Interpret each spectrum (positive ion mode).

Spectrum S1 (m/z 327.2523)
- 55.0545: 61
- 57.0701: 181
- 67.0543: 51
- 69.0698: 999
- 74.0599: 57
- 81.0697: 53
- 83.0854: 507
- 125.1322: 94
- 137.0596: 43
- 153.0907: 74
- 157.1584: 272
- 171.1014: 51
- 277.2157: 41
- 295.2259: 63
Likely formula C19H34O4 ([M+H]+, ion C19H35O4+). RT = 6.0 min.
Peaks: m/z 295.2259 C18H31O3+ loss of CH4O; m/z 277.2157 C18H29O2+ loss of CH6O2; m/z 171.1014 C9H15O3+; m/z 157.1584 C10H21O+; m/z 153.0907 C9H13O2+; m/z 137.0596 C8H9O2+; m/z 125.1322 C9H17+; m/z 83.0854 C6H11+; m/z 81.0697 C6H9+; m/z 69.0698 C5H9+; m/z 67.0543 C5H7+; m/z 57.0701 C4H9+; m/z 55.0545 C4H7+

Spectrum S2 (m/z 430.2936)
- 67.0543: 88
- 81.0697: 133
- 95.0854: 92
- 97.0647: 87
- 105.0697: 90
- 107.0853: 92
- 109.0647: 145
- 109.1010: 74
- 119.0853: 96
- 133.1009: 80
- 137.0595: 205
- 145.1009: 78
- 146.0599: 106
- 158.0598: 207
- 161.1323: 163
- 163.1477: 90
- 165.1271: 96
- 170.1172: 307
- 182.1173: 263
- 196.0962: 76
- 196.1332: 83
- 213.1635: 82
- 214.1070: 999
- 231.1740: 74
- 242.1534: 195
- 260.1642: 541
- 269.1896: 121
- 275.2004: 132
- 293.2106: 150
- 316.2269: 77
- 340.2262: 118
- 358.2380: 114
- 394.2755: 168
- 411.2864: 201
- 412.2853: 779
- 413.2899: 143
Likely CCC(C)c1c(O)c(C(=O)C2C3C(C)CC(C)CC3C=CC2C2(C)OC2C)c(O)n1C or a close isomer (C26H39NO4, [M+H]+). Likely class: Organooxygen compounds. RT = 6.0 min.
Structure candidates for C26H39NO4 [M+H]+, most likely first: CCC(C)c1c(O)c(C(=O)C2C3C(C)CC(C)CC3C=CC2C2(C)OC2C)c(O)n1C 0.27; C=C(C(C)O)C1C=CC2CC(C)CC(C)C2C1C(O)=C1C(=O)C(C(C)CC)N(C)C1=O 0.10; CC1=CC2CC(C)CC(C)C2C(C(=O)C2=C(O)C(C(C)C)N(C)C2=O)C1C1(C)OC1C 0.06; CC(C)CC1C(=O)C(=C(O)C2C3C(C)CC(C)CC3C=CC2C2(C)OC2C)C(=O)N1C 0.05; other 0.52
Peaks: m/z 358.2380 C22H32NO3+ loss of C4H8O; m/z 340.2262 C22H30NO2+ loss of C4H10O2; m/z 316.2269 C20H30NO2+; m/z 293.2106 C18H29O3+; m/z 275.2004 C18H27O2+; m/z 269.1896 C19H25O+; m/z 260.1642 C16H22NO2+; m/z 242.1534 C16H20NO+; m/z 231.1740 C16H23O+; m/z 214.1070 C10H16NO4+; m/z 213.1635 C16H21+; m/z 196.1332 C11H18NO2+; m/z 196.0962 C10H14NO3+; m/z 182.1173 C10H16NO2+; m/z 170.1172 C9H16NO2+; m/z 165.1271 C11H17O+; m/z 163.1477 C12H19+; m/z 161.1323 C12H17+; m/z 158.0598 C10H8NO+; m/z 146.0599 C9H8NO+; m/z 145.1009 C11H13+; m/z 137.0595 C8H9O2+; m/z 133.1009 C10H13+; m/z 119.0853 C9H11+; m/z 109.1010 C8H13+; m/z 109.0647 C7H9O+; m/z 107.0853 C8H11+; m/z 105.0697 C8H9+; m/z 97.0647 C6H9O+; m/z 95.0854 C7H11+; m/z 81.0697 C6H9+; m/z 67.0543 C5H7+

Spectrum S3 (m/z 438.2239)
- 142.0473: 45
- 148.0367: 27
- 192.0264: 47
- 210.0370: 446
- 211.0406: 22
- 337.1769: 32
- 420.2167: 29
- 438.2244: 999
Ion formula probably C24H33NNaO5+. Another ion of the same compound would help confirm this. RT = 6.0 min.
Peaks: m/z 438.2244 precursor; m/z 337.1769 C20H26NaO3+; m/z 210.0370 C7H9NNaO5+; m/z 192.0264 C7H7NNaO4+; m/z 148.0367 C6H7NNaO2+; m/z 142.0473 C4H9NNaO3+

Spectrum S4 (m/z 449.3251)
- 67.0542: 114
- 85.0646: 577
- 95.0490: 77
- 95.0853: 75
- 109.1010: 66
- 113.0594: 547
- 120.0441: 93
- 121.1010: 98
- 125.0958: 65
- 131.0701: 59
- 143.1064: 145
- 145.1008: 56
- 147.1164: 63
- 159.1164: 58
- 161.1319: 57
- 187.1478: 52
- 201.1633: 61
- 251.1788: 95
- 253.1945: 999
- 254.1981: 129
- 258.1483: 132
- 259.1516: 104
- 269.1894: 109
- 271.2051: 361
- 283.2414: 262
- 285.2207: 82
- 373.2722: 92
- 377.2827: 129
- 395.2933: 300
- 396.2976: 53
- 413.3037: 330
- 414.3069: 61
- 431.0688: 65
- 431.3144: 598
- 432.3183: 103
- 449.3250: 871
Ion formula probably C27H45O5+. RT = 6.1 min.
Peaks: m/z 449.3250 precursor; m/z 431.3144 C27H43O4+ loss of H2O; m/z 413.3037 C27H41O3+ loss of 2 H2O; m/z 395.2933 C27H39O2+ loss of 3 H2O; m/z 377.2827 C27H37O+ loss of H8O4; m/z 373.2722 C24H37O3+ loss of C3H8O2; m/z 285.2207 C20H29O+; m/z 283.2414 C21H31+; m/z 271.2051 C19H27O+; m/z 201.1633 C15H21+; m/z 187.1478 C14H19+; m/z 161.1319 C12H17+; m/z 159.1164 C12H15+; m/z 147.1164 C11H15+; m/z 145.1008 C11H13+; m/z 143.1064 C8H15O2+; m/z 131.0701 C6H11O3+; m/z 125.0958 C8H13O+; m/z 113.0594 C6H9O2+; m/z 109.1010 C8H13+; m/z 95.0853 C7H11+; m/z 95.0490 C6H7O+; m/z 85.0646 C5H9O+; m/z 67.0542 C5H7+

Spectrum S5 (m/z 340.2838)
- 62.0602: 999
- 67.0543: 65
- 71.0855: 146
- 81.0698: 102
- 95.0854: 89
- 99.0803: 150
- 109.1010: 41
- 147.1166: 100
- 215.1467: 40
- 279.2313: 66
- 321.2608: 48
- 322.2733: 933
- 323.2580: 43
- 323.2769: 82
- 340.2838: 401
Likely formula C20H37NO3 ([M+H]+, ion C20H38NO3+). Likely class: Organonitrogen compounds. RT = 6.1 min.
Peaks: m/z 340.2838 precursor; m/z 323.2580 C20H35O3+ loss of NH3; m/z 322.2733 C20H36NO2+ loss of H2O; m/z 279.2313 C18H31O2+ loss of C2H7NO; m/z 147.1166 C11H15+; m/z 109.1010 C8H13+; m/z 99.0803 C6H11O+; m/z 95.0854 C7H11+; m/z 81.0698 C6H9+; m/z 71.0855 C5H11+; m/z 67.0543 C5H7+; m/z 62.0602 C2H8NO+

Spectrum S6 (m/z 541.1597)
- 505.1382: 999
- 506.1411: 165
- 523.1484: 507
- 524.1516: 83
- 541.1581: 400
Ion formula probably C30H25N2O8+. RT = 6.1 min.
Peaks: m/z 541.1581 precursor; m/z 523.1484 C30H23N2O7+ loss of H2O; m/z 505.1382 C30H21N2O6+ loss of 2 H2O

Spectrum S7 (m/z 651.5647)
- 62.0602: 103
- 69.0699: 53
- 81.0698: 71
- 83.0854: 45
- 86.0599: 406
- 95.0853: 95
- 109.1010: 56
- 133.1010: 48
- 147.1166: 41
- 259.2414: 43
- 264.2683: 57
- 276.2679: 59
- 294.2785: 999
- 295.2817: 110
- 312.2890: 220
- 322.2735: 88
By mass alone: 109.1010 C8H13+, 95.0853 C7H11+, 86.0599 C4H8NO+, 81.0698 C6H9+, 69.0699 C5H9+, 62.0602 C2H8NO+. Ranked ion formulas (unconfirmed): C39H75N2O5+ 0.36. RT = 6.1 min

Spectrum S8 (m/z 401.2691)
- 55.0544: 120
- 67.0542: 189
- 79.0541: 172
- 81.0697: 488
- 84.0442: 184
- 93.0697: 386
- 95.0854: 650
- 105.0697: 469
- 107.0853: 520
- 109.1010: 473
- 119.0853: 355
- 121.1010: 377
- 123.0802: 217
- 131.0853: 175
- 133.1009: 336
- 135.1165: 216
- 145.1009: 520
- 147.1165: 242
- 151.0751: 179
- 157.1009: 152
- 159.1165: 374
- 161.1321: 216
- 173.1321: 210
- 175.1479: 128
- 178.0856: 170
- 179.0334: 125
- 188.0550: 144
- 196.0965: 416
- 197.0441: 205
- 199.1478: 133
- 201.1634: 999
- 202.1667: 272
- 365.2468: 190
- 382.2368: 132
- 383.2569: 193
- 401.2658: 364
Likely formula C25H36O4 ([M+H]+, ion C25H37O4+). A better scan would help confirm this. RT = 6.2 min.
Structure candidates for C25H36O4 [M+H]+, most likely first: cacospongionolide B, C=C1CCCC2C1(C)CCC(C)C2(C)CCC1=CCC(C2=CC(=O)OC2O)OC1 0.15; cacospongionolide, CC1CCC23CC2(C)CCCC3C1(C)CCC1=CCC(C2=CC(=O)OC2O)OC1 0.04; other 0.81
Peaks: m/z 401.2658 precursor; m/z 383.2569 C25H35O3+ loss of H2O; m/z 365.2468 C25H33O2+ loss of 2 H2O; m/z 201.1634 C15H21+; m/z 199.1478 C15H19+; m/z 179.0334 C9H7O4+; m/z 175.1479 C13H19+; m/z 173.1321 C13H17+; m/z 161.1321 C12H17+; m/z 159.1165 C12H15+; m/z 157.1009 C12H13+; m/z 151.0751 C9H11O2+; m/z 147.1165 C11H15+; m/z 145.1009 C11H13+; m/z 135.1165 C10H15+; m/z 133.1009 C10H13+; m/z 131.0853 C10H11+; m/z 123.0802 C8H11O+; m/z 119.0853 C9H11+; m/z 109.1010 C8H13+; m/z 107.0853 C8H11+; m/z 105.0697 C8H9+; m/z 95.0854 C7H11+; m/z 93.0697 C7H9+; m/z 81.0697 C6H9+; m/z 79.0541 C6H7+; m/z 67.0542 C5H7+; m/z 55.0544 C4H7+

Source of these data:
Source: Alternaria
Mass spectrometer: Q Exactive
Preparation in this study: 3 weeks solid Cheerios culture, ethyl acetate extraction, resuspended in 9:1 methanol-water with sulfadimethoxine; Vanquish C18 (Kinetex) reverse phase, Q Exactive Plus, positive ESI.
Extract: ethyl acetate
Time: 3 weeks
Method: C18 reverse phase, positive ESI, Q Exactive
Material: fungal culture extract
Project: Chemical and Genetic Fungal Diversity
